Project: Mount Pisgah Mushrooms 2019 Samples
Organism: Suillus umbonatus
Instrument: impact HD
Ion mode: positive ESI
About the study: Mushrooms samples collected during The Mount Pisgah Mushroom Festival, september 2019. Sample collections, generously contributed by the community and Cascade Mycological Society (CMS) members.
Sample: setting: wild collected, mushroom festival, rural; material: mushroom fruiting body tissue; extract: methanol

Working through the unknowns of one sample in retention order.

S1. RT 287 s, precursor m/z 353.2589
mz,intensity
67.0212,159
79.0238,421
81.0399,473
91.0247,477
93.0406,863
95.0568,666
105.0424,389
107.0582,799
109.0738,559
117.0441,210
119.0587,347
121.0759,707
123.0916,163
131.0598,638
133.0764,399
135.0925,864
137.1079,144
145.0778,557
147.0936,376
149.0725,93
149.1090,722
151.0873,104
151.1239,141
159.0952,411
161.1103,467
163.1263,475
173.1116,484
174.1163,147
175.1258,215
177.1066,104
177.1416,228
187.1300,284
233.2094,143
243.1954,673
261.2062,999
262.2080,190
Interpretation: Small ions: 151.1239 C9H15N2+, 137.1079 C8H13N2+, 133.0764 C8H9N2+, 131.0598 C8H7N2+, 123.0916 C7H11N2+, 121.0759 C7H9N2+, 117.0441 C7H5N2+. Formula: undetermined. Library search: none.

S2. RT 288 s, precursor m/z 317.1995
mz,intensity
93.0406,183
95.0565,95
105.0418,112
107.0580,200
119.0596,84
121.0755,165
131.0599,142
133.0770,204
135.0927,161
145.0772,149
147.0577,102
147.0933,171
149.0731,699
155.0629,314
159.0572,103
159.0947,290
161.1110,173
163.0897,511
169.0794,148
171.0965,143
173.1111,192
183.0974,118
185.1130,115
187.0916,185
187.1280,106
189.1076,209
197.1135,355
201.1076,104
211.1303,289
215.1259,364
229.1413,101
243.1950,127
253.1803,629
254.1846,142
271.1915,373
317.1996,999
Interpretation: Small ions: 131.0599 C8H7N2+, 121.0755 C7H9N2+, 119.0596 C7H7N2+. Formula: undetermined. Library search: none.

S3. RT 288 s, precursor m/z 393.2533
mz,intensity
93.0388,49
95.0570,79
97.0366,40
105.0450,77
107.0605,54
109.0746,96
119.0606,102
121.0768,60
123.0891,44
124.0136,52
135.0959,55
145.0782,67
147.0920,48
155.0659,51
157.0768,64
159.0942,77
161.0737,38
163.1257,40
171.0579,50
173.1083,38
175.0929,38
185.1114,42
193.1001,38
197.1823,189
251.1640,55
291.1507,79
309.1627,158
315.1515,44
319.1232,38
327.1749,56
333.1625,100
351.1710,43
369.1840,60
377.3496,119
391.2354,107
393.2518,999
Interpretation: Small ions: 147.0920 C9H11N2+, 119.0606 C7H7N2+, 107.0605 C6H7N2+, 105.0450 C6H5N2+. Formula: undetermined. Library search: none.

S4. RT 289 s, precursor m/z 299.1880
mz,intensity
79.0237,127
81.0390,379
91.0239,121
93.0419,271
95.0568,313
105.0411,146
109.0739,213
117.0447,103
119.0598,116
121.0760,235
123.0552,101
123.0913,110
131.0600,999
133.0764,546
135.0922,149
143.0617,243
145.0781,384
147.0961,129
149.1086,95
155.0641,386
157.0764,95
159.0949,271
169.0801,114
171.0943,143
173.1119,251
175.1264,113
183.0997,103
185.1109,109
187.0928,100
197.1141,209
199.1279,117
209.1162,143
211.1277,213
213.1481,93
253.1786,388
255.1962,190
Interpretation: Small ions: 157.0764 C10H9N2+, 135.0922 C8H11N2+, 133.0764 C8H9N2+, 131.0600 C8H7N2+, 123.0913 C7H11N2+, 121.0760 C7H9N2+, 119.0598 C7H7N2+, 117.0447 C7H5N2+. Formula: undetermined. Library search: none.

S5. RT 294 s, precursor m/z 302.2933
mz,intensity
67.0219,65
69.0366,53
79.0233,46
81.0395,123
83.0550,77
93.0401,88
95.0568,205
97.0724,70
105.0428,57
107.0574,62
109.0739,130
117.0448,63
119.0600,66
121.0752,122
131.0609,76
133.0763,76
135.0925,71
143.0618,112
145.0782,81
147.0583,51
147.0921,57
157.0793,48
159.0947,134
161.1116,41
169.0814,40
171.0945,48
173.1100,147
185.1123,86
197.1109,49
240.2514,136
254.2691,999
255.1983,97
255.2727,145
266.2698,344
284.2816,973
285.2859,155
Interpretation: Precursor loses H2O to 284.2816. Formula: undetermined. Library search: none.

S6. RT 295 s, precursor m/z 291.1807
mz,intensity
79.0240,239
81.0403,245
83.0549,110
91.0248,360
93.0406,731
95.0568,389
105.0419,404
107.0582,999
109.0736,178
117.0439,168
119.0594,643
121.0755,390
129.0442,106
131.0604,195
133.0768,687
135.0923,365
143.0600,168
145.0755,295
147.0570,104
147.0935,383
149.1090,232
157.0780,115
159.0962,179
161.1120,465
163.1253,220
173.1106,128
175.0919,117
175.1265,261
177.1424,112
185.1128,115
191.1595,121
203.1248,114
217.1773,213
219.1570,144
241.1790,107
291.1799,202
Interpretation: Small ions: 145.0755 C9H9N2+, 143.0600 C9H7N2+, 131.0604 C8H7N2+, 129.0442 C8H5N2+, 121.0755 C7H9N2+, 117.0439 C7H5N2+. Formula: undetermined. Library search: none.

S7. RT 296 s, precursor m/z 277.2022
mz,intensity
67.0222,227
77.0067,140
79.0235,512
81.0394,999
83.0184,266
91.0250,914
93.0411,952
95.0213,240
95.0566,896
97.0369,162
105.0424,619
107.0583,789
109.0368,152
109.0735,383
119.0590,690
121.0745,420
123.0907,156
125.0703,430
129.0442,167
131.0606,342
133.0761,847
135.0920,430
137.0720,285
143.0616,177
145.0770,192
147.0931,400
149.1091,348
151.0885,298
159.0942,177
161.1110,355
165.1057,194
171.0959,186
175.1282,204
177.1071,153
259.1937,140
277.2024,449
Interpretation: Small ions: 135.0920 C8H11N2+, 133.0761 C8H9N2+, 131.0606 C8H7N2+. Formula: undetermined. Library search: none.

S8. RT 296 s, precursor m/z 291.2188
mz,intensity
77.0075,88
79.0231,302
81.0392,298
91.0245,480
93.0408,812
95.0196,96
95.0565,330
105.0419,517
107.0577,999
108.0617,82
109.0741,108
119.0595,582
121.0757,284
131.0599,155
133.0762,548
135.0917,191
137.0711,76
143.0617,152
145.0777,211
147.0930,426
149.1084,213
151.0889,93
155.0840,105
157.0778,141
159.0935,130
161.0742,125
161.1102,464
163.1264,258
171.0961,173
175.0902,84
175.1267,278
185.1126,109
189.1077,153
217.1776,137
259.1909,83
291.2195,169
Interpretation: Small ions: 137.0711 C7H9N2O+, 135.0917 C8H11N2+, 133.0762 C8H9N2+, 131.0599 C8H7N2+, 121.0757 C7H9N2+. Formula: undetermined. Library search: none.

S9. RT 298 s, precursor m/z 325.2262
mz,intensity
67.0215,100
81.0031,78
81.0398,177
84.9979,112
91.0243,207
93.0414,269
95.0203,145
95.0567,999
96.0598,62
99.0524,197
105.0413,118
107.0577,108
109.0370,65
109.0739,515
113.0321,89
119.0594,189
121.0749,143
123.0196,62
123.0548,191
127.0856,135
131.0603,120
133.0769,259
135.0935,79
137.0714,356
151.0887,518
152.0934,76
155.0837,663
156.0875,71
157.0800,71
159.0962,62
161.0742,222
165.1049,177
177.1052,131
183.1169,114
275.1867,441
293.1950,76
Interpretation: Small ions: 137.0714 C7H9N2O+, 131.0603 C8H7N2+. Formula: undetermined. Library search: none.

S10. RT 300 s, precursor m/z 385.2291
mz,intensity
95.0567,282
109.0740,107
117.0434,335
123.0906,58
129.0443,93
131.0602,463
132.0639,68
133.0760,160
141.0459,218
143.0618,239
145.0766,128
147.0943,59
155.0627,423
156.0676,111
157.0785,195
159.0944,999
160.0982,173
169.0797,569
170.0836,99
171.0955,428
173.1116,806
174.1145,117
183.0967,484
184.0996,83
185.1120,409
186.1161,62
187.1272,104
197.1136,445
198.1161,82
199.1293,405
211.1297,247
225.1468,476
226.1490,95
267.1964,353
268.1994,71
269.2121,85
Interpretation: Ion formula probably C26H29N2O+. Much of the strong signal is not assigned to this ion.

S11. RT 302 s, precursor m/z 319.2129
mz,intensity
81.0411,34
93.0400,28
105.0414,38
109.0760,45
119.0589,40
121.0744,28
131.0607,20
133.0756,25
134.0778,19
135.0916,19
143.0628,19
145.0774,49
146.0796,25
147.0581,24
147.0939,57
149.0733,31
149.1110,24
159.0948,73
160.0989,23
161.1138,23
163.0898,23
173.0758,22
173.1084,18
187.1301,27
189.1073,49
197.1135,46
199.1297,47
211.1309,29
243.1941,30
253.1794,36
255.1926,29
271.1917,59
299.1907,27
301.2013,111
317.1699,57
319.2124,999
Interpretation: Precursor loses H2O to 301.2013. Small ions: 135.0916 C8H11N2+, 133.0756 C8H9N2+, 131.0607 C8H7N2+, 109.0760 C6H9N2+. Formula: undetermined. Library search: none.

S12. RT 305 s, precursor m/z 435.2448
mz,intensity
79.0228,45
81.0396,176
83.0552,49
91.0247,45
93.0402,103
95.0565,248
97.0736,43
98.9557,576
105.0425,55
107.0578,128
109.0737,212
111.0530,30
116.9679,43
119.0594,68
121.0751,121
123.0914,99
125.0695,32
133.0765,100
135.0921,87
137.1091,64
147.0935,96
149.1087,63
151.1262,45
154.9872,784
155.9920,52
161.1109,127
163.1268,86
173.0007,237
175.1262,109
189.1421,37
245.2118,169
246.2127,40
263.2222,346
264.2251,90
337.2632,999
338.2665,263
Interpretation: Small ions: 135.0921 C8H11N2+, 123.0914 C7H11N2+. Formula: undetermined. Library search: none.

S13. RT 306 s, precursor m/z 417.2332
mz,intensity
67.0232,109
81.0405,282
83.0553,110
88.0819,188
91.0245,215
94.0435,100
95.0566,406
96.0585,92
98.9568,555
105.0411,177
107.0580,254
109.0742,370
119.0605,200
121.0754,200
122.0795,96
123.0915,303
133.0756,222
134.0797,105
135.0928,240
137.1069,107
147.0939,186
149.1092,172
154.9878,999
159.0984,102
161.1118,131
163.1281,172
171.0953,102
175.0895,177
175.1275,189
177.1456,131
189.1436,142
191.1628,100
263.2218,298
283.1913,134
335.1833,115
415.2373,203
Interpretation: Small ions: 137.1069 C8H13N2+, 133.0756 C8H9N2+, 123.0915 C7H11N2+, 121.0754 C7H9N2+, 119.0605 C7H7N2+. Formula: undetermined. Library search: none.

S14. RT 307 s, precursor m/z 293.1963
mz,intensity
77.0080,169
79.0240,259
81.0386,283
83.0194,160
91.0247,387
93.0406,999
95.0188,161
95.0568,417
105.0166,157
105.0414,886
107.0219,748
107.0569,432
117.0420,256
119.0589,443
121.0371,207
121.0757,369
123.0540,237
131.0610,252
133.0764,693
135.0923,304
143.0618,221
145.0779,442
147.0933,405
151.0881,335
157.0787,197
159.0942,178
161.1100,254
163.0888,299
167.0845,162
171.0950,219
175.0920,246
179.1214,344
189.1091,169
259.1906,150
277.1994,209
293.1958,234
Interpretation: Small ions: 133.0764 C8H9N2+, 121.0757 C7H9N2+. Formula: undetermined. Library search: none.

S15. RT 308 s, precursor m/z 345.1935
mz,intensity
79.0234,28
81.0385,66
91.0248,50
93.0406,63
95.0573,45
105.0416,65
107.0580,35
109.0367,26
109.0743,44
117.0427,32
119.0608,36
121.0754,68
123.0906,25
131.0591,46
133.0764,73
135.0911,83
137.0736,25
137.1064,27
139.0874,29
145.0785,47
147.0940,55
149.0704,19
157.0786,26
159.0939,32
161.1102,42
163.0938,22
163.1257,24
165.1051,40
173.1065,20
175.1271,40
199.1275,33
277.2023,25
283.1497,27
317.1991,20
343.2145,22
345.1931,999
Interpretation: Precursor loses CO to 317.1991. Small ions: 173.1065 C11H13N2+, 139.0874 C7H11N2O+, 135.0911 C8H11N2+, 133.0764 C8H9N2+, 121.0754 C7H9N2+, 119.0608 C7H7N2+. Formula: undetermined. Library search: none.

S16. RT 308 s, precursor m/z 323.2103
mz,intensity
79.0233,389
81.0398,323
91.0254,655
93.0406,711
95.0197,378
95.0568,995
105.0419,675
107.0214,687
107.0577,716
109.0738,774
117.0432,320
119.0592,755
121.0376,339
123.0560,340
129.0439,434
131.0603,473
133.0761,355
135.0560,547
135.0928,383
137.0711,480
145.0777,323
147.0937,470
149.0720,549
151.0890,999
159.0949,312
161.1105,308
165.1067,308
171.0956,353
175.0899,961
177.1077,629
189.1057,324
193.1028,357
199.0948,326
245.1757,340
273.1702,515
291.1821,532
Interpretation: Precursor loses CH4O to 291.1821. Small ions: 137.0711 C7H9N2O+, 133.0761 C8H9N2+, 131.0603 C8H7N2+, 129.0439 C8H5N2+. Formula: undetermined. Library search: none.
